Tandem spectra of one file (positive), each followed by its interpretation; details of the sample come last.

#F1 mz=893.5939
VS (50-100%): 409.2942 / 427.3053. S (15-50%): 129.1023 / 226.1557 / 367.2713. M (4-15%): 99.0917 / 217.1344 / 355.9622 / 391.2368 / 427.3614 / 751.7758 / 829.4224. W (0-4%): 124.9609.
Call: Small ions: 129.1023 C6H13N2O+, 99.0917 C5H11N2+. Eluted at 293 s.

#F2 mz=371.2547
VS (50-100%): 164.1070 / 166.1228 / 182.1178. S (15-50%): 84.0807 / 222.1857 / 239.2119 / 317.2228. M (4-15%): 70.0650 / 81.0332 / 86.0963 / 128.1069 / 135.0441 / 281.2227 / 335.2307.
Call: Assigned ions: 317.2228 C19H29N2O2+, 182.1178 C10H16NO2+, 166.1228 C10H16NO+, 164.1070 C10H14NO+. Ion C19H35N2O5+, likely [M+H]+ of C19H34N2O5; structure open. Confidence 0.85. Eluted at 297 s.

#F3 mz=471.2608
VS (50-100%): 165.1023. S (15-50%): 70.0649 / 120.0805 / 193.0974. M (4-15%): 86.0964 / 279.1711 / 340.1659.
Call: Ranked ion formulas (unconfirmed): C25H35N4O5+ (score 0.21, explains 88%). Small ions: 165.1023 C9H13N2O+, 120.0805 C8H10N+, 70.0649 C4H8N+. Often a marker: 120.0805 (phenylalanine immonium), 70.0649 (proline immonium); isomers are possible. Eluted at 297 s.

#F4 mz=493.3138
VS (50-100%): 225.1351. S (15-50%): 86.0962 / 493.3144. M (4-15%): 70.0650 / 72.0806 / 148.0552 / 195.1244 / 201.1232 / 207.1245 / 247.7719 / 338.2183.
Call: Best ion formula, uncertain: C24H41N6O5+. This ion alone may not settle the call. Confidence 0.81. Eluted at 299 s.

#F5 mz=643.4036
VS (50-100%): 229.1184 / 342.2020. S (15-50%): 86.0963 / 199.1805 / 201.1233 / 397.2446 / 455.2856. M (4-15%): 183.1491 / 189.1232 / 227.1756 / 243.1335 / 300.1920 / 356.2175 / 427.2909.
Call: Assigned ions: 342.2020 C16H28N3O5+, 229.1184 C10H17N2O4+, 86.0963 C5H12N+. Ion C30H55N6O9+, likely [M+H]+ of C30H54N6O9; structure open. Confidence 0.88. Eluted at 301 s.

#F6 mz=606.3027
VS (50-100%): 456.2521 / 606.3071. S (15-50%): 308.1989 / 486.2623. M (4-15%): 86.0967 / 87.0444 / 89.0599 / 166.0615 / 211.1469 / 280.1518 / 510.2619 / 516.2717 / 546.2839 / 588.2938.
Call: Ranked ion formulas (unconfirmed): C30H44N3O10+ (score 0.28, explains 92%). Small ions: 89.0599 C4H9O2+, 87.0444 C4H7O2+, 86.0967 C5H12N+. Eluted at 302 s.

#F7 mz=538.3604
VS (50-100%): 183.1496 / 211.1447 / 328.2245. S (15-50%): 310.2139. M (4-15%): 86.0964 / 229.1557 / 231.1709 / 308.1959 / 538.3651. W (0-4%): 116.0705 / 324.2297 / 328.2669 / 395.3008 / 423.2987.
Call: Ion C27H48N5O6+, likely [M+H]+ of C27H47N5O6; structure open. A better scan would help confirm this. Confidence 0.87. Eluted at 303 s.

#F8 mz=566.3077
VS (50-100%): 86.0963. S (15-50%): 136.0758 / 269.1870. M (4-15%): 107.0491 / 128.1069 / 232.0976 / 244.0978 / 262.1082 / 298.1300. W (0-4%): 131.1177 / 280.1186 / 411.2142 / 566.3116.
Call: Assigned ions: 298.1300 C14H20NO6+, 269.1870 C14H25N2O3+, 136.0758 C8H10NO+, 86.0963 C5H12N+. Best ion formula, uncertain: C28H44N3O9+. Confidence 0.61. Eluted at 303 s.

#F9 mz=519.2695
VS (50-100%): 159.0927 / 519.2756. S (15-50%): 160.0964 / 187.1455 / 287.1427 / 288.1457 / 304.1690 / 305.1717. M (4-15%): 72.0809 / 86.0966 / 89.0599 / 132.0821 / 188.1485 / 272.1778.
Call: Small ions: 89.0599 C4H9O2+, 86.0966 C5H12N+, 72.0809 C4H10N+. Often a marker: 89.0599 (polyethylene glycol unit), 86.0966 (leucine or isoleucine immonium); isomers are possible. Eluted at 303 s.

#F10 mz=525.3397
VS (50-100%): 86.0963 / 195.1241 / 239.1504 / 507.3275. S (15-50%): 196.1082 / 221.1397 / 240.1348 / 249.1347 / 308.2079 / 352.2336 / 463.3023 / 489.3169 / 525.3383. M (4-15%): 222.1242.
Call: Best ion formula, uncertain: C25H45N6O6+. Confidence 0.65. Eluted at 304 s.

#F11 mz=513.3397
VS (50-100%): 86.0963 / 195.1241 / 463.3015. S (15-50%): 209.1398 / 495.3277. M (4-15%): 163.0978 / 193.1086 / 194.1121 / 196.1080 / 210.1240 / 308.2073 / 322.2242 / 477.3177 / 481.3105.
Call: Best ion formula, uncertain: C24H45N6O6+. This ion alone may not settle the call. Confidence 0.69. Eluted at 305 s.

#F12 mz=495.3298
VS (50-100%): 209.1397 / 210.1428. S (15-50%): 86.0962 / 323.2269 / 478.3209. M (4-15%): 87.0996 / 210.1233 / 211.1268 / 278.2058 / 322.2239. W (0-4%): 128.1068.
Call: Best ion formula, uncertain: C24H43N6O5+. A better scan would help confirm this. Confidence 0.75. Eluted at 306 s.

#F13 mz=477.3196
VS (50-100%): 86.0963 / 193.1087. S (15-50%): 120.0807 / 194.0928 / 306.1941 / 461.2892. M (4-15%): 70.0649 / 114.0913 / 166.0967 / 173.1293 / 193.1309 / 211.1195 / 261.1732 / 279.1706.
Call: Best ion formula, uncertain: C24H41N6O4+. This ion alone may not settle the call. Confidence 0.56. Eluted at 306 s.

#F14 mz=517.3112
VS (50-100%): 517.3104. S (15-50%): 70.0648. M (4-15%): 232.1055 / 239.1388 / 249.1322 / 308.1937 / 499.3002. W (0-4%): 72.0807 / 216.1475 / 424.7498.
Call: Ranked ion formulas (unconfirmed): C25H45N2O9+ (score 0.23, explains 93%). Neutral losses: H2O to 499.3002. Small ions: 72.0807 C4H10N+, 70.0648 C4H8N+. Often a marker: 70.0648 (proline immonium); isomers are possible. Eluted at 307 s.

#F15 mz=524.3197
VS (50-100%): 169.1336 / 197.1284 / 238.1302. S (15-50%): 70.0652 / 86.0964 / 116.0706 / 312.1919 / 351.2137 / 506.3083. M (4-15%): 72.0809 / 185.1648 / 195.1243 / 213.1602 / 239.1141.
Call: Main product ions: 238.1302 C10H16N5O2+, 197.1284 C10H17N2O2+, 169.1336 C9H17N2O+. Best ion formula, uncertain: C24H42N7O6+. Confidence 0.65. Eluted at 310 s.

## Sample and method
Species: Burkholderia
Mass spectrometer: Orbitrap ID-X
This injection: medium: M20; extract: butanol; method: Orbitrap ID-X LC-MS/MS
Data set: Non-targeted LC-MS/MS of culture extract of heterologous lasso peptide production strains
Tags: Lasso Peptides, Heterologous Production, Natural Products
